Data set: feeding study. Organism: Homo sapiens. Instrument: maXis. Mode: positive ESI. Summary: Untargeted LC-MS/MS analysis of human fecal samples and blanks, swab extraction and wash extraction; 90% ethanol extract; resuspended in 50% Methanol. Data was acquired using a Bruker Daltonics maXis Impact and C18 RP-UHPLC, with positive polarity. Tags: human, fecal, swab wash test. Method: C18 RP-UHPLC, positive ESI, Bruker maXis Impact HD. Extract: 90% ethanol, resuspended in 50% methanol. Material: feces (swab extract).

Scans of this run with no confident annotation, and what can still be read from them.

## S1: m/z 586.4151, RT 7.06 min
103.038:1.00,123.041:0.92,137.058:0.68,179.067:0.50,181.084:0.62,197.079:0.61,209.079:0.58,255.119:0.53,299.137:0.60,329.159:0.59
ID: Fragments with one fitting formula: 103.038 C4H7O3+. No formula scored well. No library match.

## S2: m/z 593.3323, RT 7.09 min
123.042:0.09,123.082:0.05,180.103:0.36 C10H14NO2+,211.095:0.05,237.109:0.07 C8H17N2O6+,301.155:1.00 C17H21N2O3+,302.158:0.18,323.147:0.07,329.163:0.04 C17H21N4O3+,591.375:0.31
ID: Likely formula C33H44N4O6 ([M+H]+, ion C33H45N4O6+). Class: Tetrapyrroles and derivatives. This scan alone may not settle the call.
Candidates for C33H44N4O6 [M+H]+, with the chance of each: Urobilinogen, CCC1=C(C)C(Cc2[nH]c(Cc3[nH]c(CC4NC(=O)C(C)=C4CC)c(C)c3CCC(=O)O)c(CCC(=O)O)c2C)NC1=O: 30%; something else: 70%

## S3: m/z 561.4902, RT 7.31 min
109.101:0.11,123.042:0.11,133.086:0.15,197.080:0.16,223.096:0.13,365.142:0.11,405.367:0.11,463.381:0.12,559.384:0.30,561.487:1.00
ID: Tentative composition C36H65O4+.

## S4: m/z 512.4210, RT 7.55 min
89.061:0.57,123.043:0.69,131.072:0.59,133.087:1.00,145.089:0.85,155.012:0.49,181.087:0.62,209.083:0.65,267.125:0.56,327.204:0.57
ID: Fragments with one fitting formula: 89.061 C4H9O2+. Often a marker: 89.061 (polyethylene glycol unit); isomers are possible. No formula scored well. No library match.

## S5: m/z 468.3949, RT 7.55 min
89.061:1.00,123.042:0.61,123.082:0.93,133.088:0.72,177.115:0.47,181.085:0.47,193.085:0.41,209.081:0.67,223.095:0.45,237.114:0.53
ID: No formula scored well. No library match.

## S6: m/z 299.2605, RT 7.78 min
71.086:0.50 C5H11+,79.055:0.41 C6H7+,81.071:0.90 C6H9+,95.087:0.89 C7H11+,107.087:0.49 C8H11+,109.102:0.54 C8H13+,123.118:0.66 C9H15+,133.103:0.36,141.128:1.00 C9H17O+,147.118:0.50 C11H15+
ID: [M+H]+ of C18H34O3; best candidate, uncertain: 10-Oxooctadecanoic acid, CCCCCCCCC(=O)CCCCCCCCC(=O)O. Class: Fatty Acyls.
Candidates for C18H34O3 [M+H]+, with the chance of each: 10-Oxooctadecanoic acid, CCCCCCCCC(=O)CCCCCCCCC(=O)O: 65%; something else: 35%

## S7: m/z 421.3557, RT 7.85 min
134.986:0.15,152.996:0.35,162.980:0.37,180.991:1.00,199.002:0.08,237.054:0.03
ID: Tentative composition C23H49O6+. Much of the strong signal is not assigned to this ion.

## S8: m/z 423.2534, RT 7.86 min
134.985:0.19 C3H4O4P+,152.996:0.36 C3H6O5P+,162.981:0.37 C4H4O5P+,180.991:1.00 C4H6O6P+,181.994:0.04,199.002:0.10,237.054:0.04
ID: [M+H]+ of C20H39O7P; best candidate, uncertain: dibutyl 2-dibutoxyphosphorylbutanedioate, CCCCOC(=O)CC(C(=O)OCCCC)P(=O)(OCCCC)OCCCC. This scan alone may not settle the call.
Candidates for C20H39O7P [M+H]+, with the chance of each: dibutyl 2-dibutoxyphosphorylbutanedioate, CCCCOC(=O)CC(C(=O)OCCCC)P(=O)(OCCCC)OCCCC: 52%; something else: 48%

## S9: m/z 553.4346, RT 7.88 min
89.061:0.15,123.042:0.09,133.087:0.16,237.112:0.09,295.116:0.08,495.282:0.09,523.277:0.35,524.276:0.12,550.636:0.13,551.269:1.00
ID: Fragments with one fitting formula: 133.087 C6H13O3+. Often a marker: 133.087 (polyethylene glycol unit); isomers are possible. No formula scored well. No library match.

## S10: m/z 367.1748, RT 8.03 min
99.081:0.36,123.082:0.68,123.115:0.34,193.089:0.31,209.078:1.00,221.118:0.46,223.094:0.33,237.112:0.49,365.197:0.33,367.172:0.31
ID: Losses from the precursor: C6H10O4 to 221.118. Fragments with one fitting formula: 99.081 C6H11O+. No formula scored well. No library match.

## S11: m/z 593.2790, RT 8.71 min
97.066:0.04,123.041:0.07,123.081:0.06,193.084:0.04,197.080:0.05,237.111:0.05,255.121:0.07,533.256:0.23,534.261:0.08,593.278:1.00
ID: Fragments with one fitting formula: 97.066 C6H9O+. No formula scored well. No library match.

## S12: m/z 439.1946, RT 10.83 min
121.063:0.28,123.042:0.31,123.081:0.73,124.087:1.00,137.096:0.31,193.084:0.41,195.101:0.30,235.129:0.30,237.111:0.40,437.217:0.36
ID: Fragments with one fitting formula: 124.087 C6H10N3+. Candidate ion formulas, none certain: C20H32NaO9+ (86% of fragment height). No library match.
